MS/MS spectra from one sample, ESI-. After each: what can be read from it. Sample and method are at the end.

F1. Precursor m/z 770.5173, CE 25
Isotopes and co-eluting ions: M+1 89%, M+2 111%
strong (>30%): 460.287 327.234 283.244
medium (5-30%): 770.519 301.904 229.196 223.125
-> Likely the lipid PE O-40:9 (C45H74NO7P, [M-H]-). Eluted at 9.3 min.
Assigned peaks: m/z 229.196 C17H25- | m/z 283.244 C21H31- | m/z 327.234 C22H31O2- | m/z 460.287 C30H38NO3- | m/z 770.519 C45H73NO7P- precursor

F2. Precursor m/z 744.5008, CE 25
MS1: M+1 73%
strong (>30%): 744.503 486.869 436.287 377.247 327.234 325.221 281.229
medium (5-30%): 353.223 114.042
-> Likely the lipid PE O-38:8 (C43H72NO7P, [M-H]-). Eluted at 9.3 min.
Assigned peaks: m/z 281.229 C21H29- | m/z 327.234 C22H31O2- | m/z 377.247 C19H38O5P- | m/z 436.287 C28H38NO3- | m/z 744.503 C43H71NO7P- precursor

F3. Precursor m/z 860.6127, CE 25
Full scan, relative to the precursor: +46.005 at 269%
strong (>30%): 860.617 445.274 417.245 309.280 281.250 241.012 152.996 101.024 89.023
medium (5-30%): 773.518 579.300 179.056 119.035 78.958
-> Likely the lipid Hex2Cer 34:1;O2 (C46H87NO13, [M-H]-). Eluted at 9.4 min.

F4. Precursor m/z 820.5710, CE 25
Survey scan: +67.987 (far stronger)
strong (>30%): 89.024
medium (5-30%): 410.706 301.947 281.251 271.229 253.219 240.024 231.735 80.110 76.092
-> Ion formula probably C43H83NO11P-. This scan alone may not settle the call. Eluted at 9.4 min.

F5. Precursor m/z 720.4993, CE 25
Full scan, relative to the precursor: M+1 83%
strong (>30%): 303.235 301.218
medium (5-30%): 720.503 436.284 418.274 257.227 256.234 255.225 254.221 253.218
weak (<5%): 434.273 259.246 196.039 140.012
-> Likely the lipid PE O-36:6 (C41H72NO7P, [M-H]-). Eluted at 9.4 min.
Assigned peaks: m/z 140.012 C2H7NO4P- | m/z 196.039 C5H11NO5P- | m/z 253.218 C16H29O2- | m/z 301.218 C20H29O2- | m/z 303.235 C20H31O2- | m/z 418.274 C21H41NO5P- | m/z 436.284 C21H43NO6P- | m/z 720.503 C41H71NO7P- precursor

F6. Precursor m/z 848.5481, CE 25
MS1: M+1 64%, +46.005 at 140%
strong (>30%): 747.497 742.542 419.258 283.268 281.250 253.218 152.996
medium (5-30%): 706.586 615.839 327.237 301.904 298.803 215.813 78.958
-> Ion formula probably C47H79NO10P-. This scan alone may not settle the call. Eluted at 9.5 min.

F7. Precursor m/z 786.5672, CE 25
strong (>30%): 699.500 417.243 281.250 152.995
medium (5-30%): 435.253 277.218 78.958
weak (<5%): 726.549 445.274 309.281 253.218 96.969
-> Likely the lipid PS O-37:2 (C43H82NO9P, [M-H]-). The spectrum may be mixed. Eluted at 9.5 min.
Assigned peaks: m/z 152.995 C3H6O5P- | m/z 277.218 C18H29O2- | m/z 281.250 C18H33O2- | m/z 417.243 C21H38O6P- | m/z 435.253 C21H40O7P- | m/z 699.500 C39H72O8P- (C4H9NO lost)

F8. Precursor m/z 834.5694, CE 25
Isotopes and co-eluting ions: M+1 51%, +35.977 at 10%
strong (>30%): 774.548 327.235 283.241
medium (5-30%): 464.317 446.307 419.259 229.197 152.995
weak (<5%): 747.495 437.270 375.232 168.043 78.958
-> Likely the lipid PC O-38:7 (C46H80NO7P, [M+HCOO]-). Eluted at 9.6 min.
Assigned peaks: m/z 152.995 C3H6O5P- | m/z 229.197 C17H25- | m/z 327.235 C22H31O2- | m/z 419.259 C21H40O6P- | m/z 464.317 C23H47NO6P- | m/z 774.548 C45H77NO7P- (C2H4O2 lost)

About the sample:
Source: Homo sapiens
Acquired on: ABI Sciex 6600 TripleTOF
Material: Cultured cells
Strain: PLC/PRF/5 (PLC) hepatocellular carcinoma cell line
Genotype: wild type
Sample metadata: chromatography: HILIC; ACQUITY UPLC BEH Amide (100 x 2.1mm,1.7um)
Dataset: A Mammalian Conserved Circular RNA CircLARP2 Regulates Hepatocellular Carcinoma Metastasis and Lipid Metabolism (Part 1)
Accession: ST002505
